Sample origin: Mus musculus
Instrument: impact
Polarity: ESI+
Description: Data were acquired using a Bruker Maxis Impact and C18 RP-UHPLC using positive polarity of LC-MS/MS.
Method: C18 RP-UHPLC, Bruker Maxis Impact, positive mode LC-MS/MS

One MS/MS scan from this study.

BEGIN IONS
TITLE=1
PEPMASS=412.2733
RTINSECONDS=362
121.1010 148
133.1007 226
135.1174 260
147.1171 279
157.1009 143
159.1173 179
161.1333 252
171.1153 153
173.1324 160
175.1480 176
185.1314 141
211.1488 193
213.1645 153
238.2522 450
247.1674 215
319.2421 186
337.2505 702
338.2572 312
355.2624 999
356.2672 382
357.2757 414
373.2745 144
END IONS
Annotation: Fragments with one fitting formula: 173.1324 C13H17+, 159.1173 C12H15+, 157.1009 C12H13+, 147.1171 C11H15+, 133.1007 C10H13+, 121.1010 C9H13+. Formula: undetermined. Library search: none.
